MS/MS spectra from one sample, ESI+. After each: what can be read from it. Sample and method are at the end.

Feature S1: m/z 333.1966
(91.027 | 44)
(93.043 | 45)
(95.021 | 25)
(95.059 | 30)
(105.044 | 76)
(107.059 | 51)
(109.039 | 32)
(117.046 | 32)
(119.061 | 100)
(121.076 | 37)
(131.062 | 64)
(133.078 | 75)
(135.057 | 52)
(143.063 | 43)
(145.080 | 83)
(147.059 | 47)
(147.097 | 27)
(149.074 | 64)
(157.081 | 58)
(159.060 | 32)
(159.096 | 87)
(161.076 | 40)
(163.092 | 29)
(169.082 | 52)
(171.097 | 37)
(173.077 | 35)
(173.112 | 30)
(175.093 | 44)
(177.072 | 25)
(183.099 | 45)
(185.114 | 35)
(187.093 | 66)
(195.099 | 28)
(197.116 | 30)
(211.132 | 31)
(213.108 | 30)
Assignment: Low-mass fragments fit 119.061 C7H7N2+. RT = 262 s

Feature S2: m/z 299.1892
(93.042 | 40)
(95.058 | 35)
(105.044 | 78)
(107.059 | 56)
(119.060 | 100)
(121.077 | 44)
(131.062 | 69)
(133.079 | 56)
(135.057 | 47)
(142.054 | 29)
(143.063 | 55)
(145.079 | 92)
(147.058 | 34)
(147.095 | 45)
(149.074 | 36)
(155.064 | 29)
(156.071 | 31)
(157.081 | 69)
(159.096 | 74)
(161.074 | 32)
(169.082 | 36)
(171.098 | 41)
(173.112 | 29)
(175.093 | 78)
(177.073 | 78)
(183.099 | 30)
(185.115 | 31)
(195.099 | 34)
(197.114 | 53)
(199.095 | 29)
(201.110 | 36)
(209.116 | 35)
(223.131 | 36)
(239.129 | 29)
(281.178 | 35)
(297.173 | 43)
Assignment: Neutral losses: H2O to 281.178. RT = 259 s

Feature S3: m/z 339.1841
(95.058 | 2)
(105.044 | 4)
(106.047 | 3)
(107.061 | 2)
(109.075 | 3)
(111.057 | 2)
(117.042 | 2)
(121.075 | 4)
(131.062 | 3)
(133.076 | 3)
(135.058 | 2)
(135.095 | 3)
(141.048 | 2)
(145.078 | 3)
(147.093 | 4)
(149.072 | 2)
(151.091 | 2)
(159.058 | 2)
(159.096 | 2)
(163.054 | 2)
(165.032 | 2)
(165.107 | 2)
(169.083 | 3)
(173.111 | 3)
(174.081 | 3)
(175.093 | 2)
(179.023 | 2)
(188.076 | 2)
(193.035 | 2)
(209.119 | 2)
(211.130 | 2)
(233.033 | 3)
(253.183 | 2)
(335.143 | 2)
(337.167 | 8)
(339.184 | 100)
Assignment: Neutral losses: C3H2O3 to 253.183. Low-mass fragments fit 109.075 C6H9N2+. RT = 268 s

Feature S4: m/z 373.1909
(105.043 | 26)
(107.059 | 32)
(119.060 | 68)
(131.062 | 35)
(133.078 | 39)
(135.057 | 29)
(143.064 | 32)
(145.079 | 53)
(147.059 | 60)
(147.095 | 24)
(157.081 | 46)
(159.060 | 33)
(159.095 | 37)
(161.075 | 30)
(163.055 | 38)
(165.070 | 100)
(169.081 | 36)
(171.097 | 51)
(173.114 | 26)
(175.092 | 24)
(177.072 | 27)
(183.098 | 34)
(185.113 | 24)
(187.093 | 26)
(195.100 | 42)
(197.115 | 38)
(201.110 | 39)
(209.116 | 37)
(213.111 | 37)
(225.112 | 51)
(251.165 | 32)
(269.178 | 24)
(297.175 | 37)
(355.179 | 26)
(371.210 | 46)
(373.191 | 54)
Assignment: Neutral losses: H2O to 355.179. Low-mass fragments fit 165.070 C13H9+, 119.060 C7H7N2+. RT = 263 s

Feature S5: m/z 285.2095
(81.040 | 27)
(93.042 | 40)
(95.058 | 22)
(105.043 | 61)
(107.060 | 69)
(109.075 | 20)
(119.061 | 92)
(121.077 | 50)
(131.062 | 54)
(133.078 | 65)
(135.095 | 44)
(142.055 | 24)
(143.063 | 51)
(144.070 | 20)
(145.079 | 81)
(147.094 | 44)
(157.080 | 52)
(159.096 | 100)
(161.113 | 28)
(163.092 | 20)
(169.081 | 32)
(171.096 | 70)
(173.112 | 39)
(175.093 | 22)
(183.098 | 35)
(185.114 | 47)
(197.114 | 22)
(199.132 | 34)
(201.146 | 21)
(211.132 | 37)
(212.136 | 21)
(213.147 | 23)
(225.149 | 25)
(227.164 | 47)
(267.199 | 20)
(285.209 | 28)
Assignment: Neutral losses: H2O to 267.199. RT = 257 s

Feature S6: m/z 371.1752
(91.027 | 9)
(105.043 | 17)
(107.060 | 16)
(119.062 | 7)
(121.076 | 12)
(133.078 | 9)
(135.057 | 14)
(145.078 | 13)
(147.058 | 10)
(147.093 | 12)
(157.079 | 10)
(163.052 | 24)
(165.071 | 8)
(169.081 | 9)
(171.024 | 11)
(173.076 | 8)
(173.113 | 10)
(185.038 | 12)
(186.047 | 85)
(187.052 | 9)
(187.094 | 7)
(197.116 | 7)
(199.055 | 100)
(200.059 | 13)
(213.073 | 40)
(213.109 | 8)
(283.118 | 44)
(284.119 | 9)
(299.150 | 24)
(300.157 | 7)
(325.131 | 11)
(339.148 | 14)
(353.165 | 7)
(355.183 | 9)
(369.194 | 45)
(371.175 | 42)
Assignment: Neutral losses: CH4O to 339.148. Low-mass fragments fit 107.060 C6H7N2+. RT = 268 s

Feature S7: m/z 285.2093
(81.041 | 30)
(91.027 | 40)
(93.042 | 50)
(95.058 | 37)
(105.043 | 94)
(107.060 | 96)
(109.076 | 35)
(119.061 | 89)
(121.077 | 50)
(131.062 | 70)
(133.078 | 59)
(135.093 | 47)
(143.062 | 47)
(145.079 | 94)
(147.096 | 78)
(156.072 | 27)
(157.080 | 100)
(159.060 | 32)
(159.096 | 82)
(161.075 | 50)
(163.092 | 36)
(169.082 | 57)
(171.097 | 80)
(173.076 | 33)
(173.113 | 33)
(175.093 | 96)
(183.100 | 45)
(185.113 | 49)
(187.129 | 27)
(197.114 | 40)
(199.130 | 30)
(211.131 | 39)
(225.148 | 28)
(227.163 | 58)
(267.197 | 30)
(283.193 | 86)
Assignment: Low-mass fragments fit 119.061 C7H7N2+, 109.076 C6H9N2+. RT = 265 s

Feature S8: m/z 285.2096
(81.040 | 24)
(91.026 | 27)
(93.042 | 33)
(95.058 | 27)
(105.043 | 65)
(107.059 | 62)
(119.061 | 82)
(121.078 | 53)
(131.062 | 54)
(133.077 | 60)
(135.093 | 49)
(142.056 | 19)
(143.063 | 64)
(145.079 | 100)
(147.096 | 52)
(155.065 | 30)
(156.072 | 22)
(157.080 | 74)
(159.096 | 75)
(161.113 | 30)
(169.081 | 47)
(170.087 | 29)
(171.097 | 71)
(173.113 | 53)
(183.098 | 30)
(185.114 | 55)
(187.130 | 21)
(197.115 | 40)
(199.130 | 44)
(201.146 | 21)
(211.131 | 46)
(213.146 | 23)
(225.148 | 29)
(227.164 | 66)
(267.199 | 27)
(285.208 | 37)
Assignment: Neutral losses: H2O to 267.199. Low-mass fragments fit 119.061 C7H7N2+. RT = 269 s

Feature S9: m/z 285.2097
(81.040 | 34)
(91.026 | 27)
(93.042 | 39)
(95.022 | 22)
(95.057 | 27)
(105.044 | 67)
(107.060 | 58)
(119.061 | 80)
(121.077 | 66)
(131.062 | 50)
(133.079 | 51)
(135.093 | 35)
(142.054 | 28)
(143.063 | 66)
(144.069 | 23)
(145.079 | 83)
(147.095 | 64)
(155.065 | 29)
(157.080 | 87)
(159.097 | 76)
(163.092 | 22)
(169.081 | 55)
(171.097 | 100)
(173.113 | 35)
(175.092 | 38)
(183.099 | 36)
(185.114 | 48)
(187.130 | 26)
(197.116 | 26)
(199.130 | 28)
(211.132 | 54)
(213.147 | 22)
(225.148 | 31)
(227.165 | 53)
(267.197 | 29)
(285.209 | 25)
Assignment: Neutral losses: H2O to 267.197. RT = 264 s

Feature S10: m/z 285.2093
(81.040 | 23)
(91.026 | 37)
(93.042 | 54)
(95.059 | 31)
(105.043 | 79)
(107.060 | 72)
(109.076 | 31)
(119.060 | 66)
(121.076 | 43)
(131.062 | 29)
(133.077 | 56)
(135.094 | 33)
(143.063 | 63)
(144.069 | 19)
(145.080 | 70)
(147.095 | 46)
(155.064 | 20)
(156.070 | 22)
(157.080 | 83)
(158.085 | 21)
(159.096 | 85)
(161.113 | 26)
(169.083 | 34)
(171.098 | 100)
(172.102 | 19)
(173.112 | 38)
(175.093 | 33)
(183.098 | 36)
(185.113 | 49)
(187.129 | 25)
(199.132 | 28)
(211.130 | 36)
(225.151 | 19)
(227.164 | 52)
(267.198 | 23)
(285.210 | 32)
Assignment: Neutral losses: H2O to 267.198. Low-mass fragments fit 109.076 C6H9N2+. RT = 262 s

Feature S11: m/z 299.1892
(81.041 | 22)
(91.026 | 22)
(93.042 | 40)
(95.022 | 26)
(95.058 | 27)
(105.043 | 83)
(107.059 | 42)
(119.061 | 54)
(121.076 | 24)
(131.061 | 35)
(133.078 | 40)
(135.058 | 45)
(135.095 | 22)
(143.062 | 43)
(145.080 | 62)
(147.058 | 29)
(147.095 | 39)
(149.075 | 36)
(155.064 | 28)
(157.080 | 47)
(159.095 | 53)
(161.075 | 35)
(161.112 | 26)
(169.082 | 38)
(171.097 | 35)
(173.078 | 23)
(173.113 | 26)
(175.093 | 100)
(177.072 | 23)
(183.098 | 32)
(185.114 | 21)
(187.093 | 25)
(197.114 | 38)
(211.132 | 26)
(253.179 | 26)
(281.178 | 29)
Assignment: Neutral losses: H2O to 281.178. RT = 261 s

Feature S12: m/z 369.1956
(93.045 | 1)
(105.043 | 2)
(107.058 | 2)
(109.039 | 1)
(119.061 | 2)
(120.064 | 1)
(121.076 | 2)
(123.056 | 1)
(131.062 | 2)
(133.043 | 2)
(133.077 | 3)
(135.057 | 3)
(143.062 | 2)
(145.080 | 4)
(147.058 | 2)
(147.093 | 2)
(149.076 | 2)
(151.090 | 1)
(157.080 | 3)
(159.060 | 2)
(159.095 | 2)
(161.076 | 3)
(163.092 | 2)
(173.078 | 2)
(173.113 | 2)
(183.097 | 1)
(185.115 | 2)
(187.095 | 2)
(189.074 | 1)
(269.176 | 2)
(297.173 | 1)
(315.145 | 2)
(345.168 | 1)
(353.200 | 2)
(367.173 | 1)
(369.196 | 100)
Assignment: Low-mass fragments fit 119.061 C7H7N2+, 109.039 C5H5N2O+, 93.045 C5H5N2+. RT = 277 s

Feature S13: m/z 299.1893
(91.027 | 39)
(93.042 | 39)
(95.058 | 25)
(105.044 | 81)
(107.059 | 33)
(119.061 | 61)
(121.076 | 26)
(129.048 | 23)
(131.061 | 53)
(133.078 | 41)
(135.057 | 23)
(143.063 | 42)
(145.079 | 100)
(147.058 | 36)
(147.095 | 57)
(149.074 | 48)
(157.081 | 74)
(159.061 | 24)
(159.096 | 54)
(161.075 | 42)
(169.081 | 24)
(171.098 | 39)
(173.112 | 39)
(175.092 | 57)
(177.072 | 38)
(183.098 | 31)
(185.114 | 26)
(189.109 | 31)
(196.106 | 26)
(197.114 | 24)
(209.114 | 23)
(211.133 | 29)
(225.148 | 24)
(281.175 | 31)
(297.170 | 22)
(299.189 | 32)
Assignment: No annotation. RT = 258 s

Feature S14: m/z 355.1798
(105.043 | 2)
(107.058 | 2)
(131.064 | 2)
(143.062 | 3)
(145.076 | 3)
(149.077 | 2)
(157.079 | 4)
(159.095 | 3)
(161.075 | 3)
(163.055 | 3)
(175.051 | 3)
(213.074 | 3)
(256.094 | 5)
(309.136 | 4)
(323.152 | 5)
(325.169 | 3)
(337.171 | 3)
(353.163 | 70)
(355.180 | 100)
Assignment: Candidate ion formulas, none certain: C17H28N2O4P+, score 0.09. RT = 258 s

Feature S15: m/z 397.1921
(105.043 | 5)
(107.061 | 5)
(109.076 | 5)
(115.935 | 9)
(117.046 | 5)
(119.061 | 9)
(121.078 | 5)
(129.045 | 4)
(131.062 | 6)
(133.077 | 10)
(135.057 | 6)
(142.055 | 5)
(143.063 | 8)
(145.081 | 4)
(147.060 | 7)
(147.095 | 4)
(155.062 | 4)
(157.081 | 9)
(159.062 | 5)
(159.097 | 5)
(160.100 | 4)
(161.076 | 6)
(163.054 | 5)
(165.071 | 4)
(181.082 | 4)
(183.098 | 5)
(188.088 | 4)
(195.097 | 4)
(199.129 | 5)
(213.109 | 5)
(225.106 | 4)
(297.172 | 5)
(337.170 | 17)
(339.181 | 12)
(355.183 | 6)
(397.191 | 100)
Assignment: Neutral losses: C2H4O2 to 337.170. Low-mass fragments fit 129.045 C8H5N2+, 119.061 C7H7N2+, 109.076 C6H9N2+, 107.061 C6H7N2+. RT = 257 s

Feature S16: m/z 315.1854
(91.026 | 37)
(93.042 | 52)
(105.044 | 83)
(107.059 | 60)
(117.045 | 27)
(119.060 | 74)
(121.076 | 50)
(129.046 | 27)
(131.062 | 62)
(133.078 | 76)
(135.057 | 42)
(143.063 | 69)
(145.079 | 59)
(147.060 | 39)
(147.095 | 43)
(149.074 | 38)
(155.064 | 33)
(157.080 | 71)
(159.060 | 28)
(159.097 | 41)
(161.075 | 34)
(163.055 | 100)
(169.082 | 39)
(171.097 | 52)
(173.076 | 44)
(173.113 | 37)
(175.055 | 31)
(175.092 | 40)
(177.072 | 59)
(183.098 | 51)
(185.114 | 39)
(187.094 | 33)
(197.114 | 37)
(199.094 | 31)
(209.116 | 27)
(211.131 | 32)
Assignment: Low-mass fragments fit 163.055 C13H7+, 119.060 C7H7N2+, 117.045 C7H5N2+. RT = 265 s

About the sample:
Source: Sarcophyton glaucum
MS platform: maXis
Sample metadata: genotype: clade D; latitude and longitude as deposited: 7.70 N, 134.56 E; method: C18 reverse phase, ESI positive, maXis; material: soft coral tissue, dried; extract: dichloromethane-methanol (1:1)
Dataset: Sarcophyton coral samples from Palau
MassIVE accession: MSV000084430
